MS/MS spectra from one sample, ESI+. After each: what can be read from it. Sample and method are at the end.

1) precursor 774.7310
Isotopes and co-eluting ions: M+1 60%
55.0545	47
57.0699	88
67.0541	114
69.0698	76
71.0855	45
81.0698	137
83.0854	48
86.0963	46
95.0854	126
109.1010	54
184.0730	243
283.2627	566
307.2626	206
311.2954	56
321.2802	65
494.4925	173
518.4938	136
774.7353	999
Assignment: Fragments with one fitting formula: 109.1010 C8H13+, 95.0854 C7H11+, 86.0963 C5H12N+, 83.0854 C6H11+, 81.0698 C6H9+, 71.0855 C5H11+, 69.0698 C5H9+, 67.0541 C5H7+, 57.0699 C4H9+, 55.0545 C4H7+. Observed at 10.1 min. CE 32.

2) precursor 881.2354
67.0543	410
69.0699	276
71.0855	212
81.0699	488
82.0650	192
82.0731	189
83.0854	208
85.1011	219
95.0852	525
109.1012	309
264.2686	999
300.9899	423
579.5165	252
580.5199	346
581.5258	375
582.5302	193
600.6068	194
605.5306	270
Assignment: Fragments with one fitting formula: 109.1012 C8H13+, 95.0852 C7H11+, 85.1011 C6H13+, 83.0854 C6H11+, 82.0650 C5H8N+, 81.0699 C6H9+, 71.0855 C5H11+, 69.0699 C5H9+, 67.0543 C5H7+. Observed at 10.1 min. CE 32.

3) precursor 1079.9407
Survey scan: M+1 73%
86.0963	153	C5H12N+
124.9995	104	C2H6O4P+
184.0728	999	C5H15NO4P+
1079.9426	182	C65H128N2O7P+ (precursor)
Assignment: Best ion formula, uncertain: C65H128N2O7P+. Observed at 10.1 min. CE 32.

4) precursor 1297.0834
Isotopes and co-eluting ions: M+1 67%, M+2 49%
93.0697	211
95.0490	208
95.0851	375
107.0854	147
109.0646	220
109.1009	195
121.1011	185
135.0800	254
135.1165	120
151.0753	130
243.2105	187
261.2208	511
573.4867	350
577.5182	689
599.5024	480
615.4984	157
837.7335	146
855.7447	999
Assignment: Fragments with one fitting formula: 135.1165 C10H15+, 109.1009 C8H13+, 107.0854 C8H11+, 95.0851 C7H11+, 93.0697 C7H9+. Observed at 10.1 min. CE 32.

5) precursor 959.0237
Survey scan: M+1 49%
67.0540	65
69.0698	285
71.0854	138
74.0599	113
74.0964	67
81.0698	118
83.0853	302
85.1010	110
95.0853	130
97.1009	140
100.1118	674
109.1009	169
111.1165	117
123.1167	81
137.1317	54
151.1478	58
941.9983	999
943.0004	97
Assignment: Neutral losses: NH3 to 941.9983. Fragments with one fitting formula: 151.1478 C11H19+, 137.1317 C10H17+, 111.1165 C8H15+, 109.1009 C8H13+, 100.1118 C6H14N+, 97.1009 C7H13+, 95.0853 C7H11+, 85.1010 C6H13+, 83.0853 C6H11+, 81.0698 C6H9+, 74.0964 C4H12N+, 74.0599 C3H8NO+, 71.0854 C5H11+, 69.0698 C5H9+, 67.0540 C5H7+. Observed at 10.1 min. CE 32.

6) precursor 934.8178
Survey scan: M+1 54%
67.0542	158	C5H7+
69.0698	217	C5H9+
71.0854	317	C5H11+
79.0541	92	C6H7+
81.0698	200	C6H9+
83.0854	213	C6H11+
85.1010	236	C6H13+
91.0541	99	C7H7+
93.0698	96	C7H9+
95.0854	215	C7H11+
97.1011	156	C7H13+
109.1010	126	C8H13+
311.2368	115	C22H31O+
589.5549	999	C39H73O3+
613.5557	140	C41H73O3+
635.5438	93
637.5580	136	C43H73O3+
917.7992	86	C61H105O5+
Assignment: Best ion formula, uncertain: C61H108NO5+. Observed at 10.1 min. CE 32.

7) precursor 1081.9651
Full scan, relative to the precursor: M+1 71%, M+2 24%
86.0962	153	C5H12N+
124.9995	103	C2H6O4P+
184.0728	999	C5H15NO4P+
797.6906	31
1081.9532	178	C65H130N2O7P+ (precursor)
Assignment: C65H130N2O7P+; most likely C65H129N2O7P as [M+H]+. No structure assigned. Observed at 10.2 min. CE 32.

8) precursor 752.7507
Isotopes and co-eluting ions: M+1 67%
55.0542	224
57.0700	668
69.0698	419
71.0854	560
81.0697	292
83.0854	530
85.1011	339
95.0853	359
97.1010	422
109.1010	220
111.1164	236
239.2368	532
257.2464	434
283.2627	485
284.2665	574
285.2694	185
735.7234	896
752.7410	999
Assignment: Neutral losses: NH3 to 735.7234. Fragments with one fitting formula: 111.1164 C8H15+, 109.1010 C8H13+, 97.1010 C7H13+, 95.0853 C7H11+, 85.1011 C6H13+, 83.0854 C6H11+, 81.0697 C6H9+, 71.0854 C5H11+, 69.0698 C5H9+, 57.0700 C4H9+, 55.0542 C4H7+. Observed at 10.2 min. CE 32.

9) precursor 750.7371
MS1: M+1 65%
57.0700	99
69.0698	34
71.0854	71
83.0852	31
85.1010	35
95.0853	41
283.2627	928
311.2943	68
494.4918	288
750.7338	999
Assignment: Fragments with one fitting formula: 71.0854 C5H11+, 57.0700 C4H9+. Candidate ion formulas, none certain: C48H96NO4+, score 0.19. Observed at 10.2 min. CE 32.

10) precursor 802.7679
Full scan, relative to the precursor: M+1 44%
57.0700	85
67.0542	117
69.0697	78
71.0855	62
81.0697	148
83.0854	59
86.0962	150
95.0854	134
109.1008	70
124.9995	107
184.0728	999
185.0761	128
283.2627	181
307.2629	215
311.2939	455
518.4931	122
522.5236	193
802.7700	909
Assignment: Fragments with one fitting formula: 109.1008 C8H13+, 95.0854 C7H11+, 86.0962 C5H12N+, 83.0854 C6H11+, 81.0697 C6H9+, 71.0855 C5H11+, 69.0697 C5H9+, 67.0542 C5H7+, 57.0700 C4H9+. Observed at 10.2 min. CE 32.

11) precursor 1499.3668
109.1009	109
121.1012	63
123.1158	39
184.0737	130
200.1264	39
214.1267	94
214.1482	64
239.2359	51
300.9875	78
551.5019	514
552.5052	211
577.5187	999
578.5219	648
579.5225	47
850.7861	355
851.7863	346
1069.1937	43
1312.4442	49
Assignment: Fragments with one fitting formula: 109.1009 C8H13+. Observed at 10.2 min. CE 32.

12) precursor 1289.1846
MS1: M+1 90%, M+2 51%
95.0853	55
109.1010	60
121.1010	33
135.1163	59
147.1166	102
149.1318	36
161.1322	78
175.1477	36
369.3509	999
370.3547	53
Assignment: Fragments with one fitting formula: 161.1322 C12H17+, 147.1166 C11H15+, 135.1163 C10H15+, 109.1010 C8H13+, 95.0853 C7H11+. Observed at 10.2 min. CE 32.

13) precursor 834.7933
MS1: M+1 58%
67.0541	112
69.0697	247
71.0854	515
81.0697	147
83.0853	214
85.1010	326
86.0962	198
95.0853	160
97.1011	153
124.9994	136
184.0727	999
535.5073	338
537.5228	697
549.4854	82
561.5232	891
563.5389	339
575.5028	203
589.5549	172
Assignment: Fragments with one fitting formula: 97.1011 C7H13+, 95.0853 C7H11+, 86.0962 C5H12N+, 85.1010 C6H13+, 83.0853 C6H11+, 81.0697 C6H9+, 71.0854 C5H11+, 69.0697 C5H9+, 67.0541 C5H7+. Observed at 10.2 min. CE 32.

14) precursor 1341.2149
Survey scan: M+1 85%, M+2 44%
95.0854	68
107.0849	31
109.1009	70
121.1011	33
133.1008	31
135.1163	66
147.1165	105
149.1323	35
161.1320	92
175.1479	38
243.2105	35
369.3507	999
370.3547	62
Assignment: Fragments with one fitting formula: 161.1320 C12H17+, 147.1165 C11H15+, 135.1163 C10H15+, 109.1009 C8H13+, 95.0854 C7H11+. Observed at 10.3 min. CE 32.

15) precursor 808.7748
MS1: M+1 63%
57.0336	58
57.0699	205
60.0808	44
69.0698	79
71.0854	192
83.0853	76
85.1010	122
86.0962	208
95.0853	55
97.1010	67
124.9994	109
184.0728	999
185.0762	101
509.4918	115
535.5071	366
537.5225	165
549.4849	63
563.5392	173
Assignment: Fragments with one fitting formula: 97.1010 C7H13+, 95.0853 C7H11+, 86.0962 C5H12N+, 85.1010 C6H13+, 83.0853 C6H11+, 71.0854 C5H11+, 69.0698 C5H9+, 57.0699 C4H9+, 57.0336 C3H5O+. Observed at 10.3 min. CE 32.

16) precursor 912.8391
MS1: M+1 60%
67.0541	227	C5H7+
69.0698	304	C5H9+
71.0854	846	C5H11+
81.0697	246	C6H9+
83.0853	255	C6H11+
85.1010	571	C6H13+
95.0854	286	C7H11+
97.1010	207	C7H13+
109.1010	136	C8H13+
563.5389	999	C37H71O3+
565.5544	508	C37H73O3+
566.5584	176
591.5712	358	C39H75O3+
611.5391	161	C41H71O3+
613.5551	469	C41H73O3+
639.5695	304	C43H75O3+
653.5496	200
895.8101	234	C59H107O5+
Assignment: C59H110NO5+; most likely C59H106O5 as [M+NH4]+. No structure assigned. Class: Glycerolipids. A better scan would help confirm this. Observed at 10.3 min. CE 32.

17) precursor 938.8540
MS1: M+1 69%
67.0541	237	C5H7+
69.0698	342	C5H9+
71.0854	794	C5H11+
81.0698	295	C6H9+
83.0854	307	C6H11+
85.1010	529	C6H13+
91.0541	163	C7H7+
95.0853	285	C7H11+
97.1009	220	C7H13+
109.1011	195	C8H13+
563.5400	247	C37H71O3+
591.5705	999	C39H75O3+
617.5859	448	C41H77O3+
619.6029	287	C41H79O3+
639.5707	453	C43H75O3+
641.5883	165	C43H77O3+
651.5355	187
921.8286	253	C61H109O5+
Assignment: Best ion formula, uncertain: C61H112NO5+. Observed at 10.3 min. CE 32.

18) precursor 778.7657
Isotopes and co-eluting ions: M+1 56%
55.0543	26
57.0700	130	C4H9+
67.0541	35	C5H7+
69.0697	48	C5H9+
71.0854	89	C5H11+
81.0698	46	C6H9+
83.0854	40	C6H11+
85.1011	49	C6H13+
95.0854	54	C7H11+
97.1011	28
109.1010	26
256.2623	25
283.2627	771	C18H35O2+
311.2940	468	C20H39O2+
494.4915	141	C32H64NO2+
522.5230	226	C34H68NO2+
778.7652	999	C50H100NO4+ (precursor)
Assignment: Best ion formula, uncertain: C50H100NO4+. Observed at 10.3 min. CE 32.

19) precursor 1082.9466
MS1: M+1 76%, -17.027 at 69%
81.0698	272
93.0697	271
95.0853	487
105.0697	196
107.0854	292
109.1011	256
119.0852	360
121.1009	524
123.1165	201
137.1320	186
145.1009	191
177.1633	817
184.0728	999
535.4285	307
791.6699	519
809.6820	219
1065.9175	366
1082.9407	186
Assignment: Neutral losses: NH3 to 1065.9175. Fragments with one fitting formula: 145.1009 C11H13+, 137.1320 C10H17+, 119.0852 C9H11+, 109.1011 C8H13+, 107.0854 C8H11+, 105.0697 C8H9+, 95.0853 C7H11+, 93.0697 C7H9+, 81.0698 C6H9+. Observed at 10.3 min. CE 32.

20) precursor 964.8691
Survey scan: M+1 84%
67.0541	67	C5H7+
69.0698	108	C5H9+
71.0854	274	C5H11+
81.0698	94	C6H9+
83.0854	88	C6H11+
85.1011	200	C6H13+
91.0541	52	C7H7+
95.0854	99	C7H11+
97.1010	84	C7H13+
109.1011	53	C8H13+
293.2259	55	C22H29+
311.2363	103	C22H31O+
619.6027	999	C41H79O3+
620.6058	57
637.5541	88	C43H73O3+
665.5865	82	C45H77O3+
691.6020	51	C47H79O3+
947.8448	69	C63H111O5+
Assignment: Best ion formula, uncertain: C63H114NO5+. Observed at 10.4 min. CE 32.

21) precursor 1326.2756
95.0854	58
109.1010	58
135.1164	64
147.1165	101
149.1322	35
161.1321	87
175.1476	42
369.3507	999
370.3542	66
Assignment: Fragments with one fitting formula: 161.1321 C12H17+, 147.1165 C11H15+, 135.1164 C10H15+, 109.1010 C8H13+, 95.0854 C7H11+. Observed at 10.4 min. CE 32.

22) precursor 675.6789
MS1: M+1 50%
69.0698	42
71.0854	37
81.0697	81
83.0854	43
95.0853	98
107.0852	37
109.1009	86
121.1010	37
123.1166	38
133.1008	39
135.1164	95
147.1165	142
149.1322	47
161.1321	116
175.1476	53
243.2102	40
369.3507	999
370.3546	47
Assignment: Candidate ion formulas, none certain: C49H87+, score 0.61; C44H87N2O2+, score 0.32. Top candidate: [M+H]+ of C49H86. Under C49H87+: fragment formulas: 369.3507 C27H45+, 175.1476 C13H19+, 161.1321 C12H17+, 149.1322 C11H17+, 147.1165 C11H15+, 135.1164 C10H15+, 109.1009 C8H13+, 95.0853 C7H11+, 83.0854 C6H11+, 81.0697 C6H9+, 69.0698 C5H9+. Observed at 10.4 min. CE 32.

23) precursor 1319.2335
95.0854	85	C7H11+
105.0697	37
107.0854	34
109.1011	72	C8H13+
119.0852	30
121.1009	36
123.1170	35
133.1010	37
135.1165	82	C10H15+
147.1166	120	C11H15+
149.1324	42	C11H17+
161.1321	98	C12H17+
175.1479	48	C13H19+
243.2107	33
369.3510	999	C27H45+
370.3543	413
Assignment: Likely the lipid CE 18:1 (C45H78O2, [2M+NH4]+). This ion alone may not settle the call. Observed at 10.4 min. CE 32.

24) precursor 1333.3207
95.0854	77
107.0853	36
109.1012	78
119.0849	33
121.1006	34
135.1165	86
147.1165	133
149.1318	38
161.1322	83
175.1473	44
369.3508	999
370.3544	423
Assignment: Fragments with one fitting formula: 161.1322 C12H17+, 147.1165 C11H15+, 135.1165 C10H15+, 109.1012 C8H13+, 95.0854 C7H11+. Observed at 10.4 min. CE 32.

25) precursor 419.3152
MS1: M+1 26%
57.0700	467	C4H9+
71.0854	999	C5H11+
85.1011	608	C6H13+
95.0853	33
97.0645	47	C6H9O+
123.0805	33
127.1478	100	C9H19+
149.0231	866	C8H5O3+
167.0332	41	C8H7O4+
275.1636	42	C17H23O3+
293.1725	54	C17H25O4+
Assignment: C26H43O4+; most likely C26H42O4 as [M+H]+. No structure assigned. Observed at 10.4 min. CE 32.
Ranked candidates for C26H42O4 [M+H]+: Diisononyl phthalate, CC(C)CCCCCCOC(=O)c1ccccc1C(=O)OCCCCCCC(C)C, p=30%; Bis(3,5,5-trimethylhexyl) phthalate, CC(CCOC(=O)c1ccccc1C(=O)OCCC(C)CC(C)(C)C)CC(C)(C)C, p=5%; bis(2,4-dimethylheptyl) benzene-1,2-dicarboxylate, CCCC(C)CC(C)COC(=O)c1ccccc1C(=O)OCC(C)CC(C)CCC, p=3%; none of these, p=62%

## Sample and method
Source: Mus musculus
Mass spectrometer: Thermo Q Exactive HF hybrid Orbitrap
Medium: standard chow diet
Material: liver
Title: Untargeted lipidomics of WT and Cyp2c44(-/-) mice liver.
Accession: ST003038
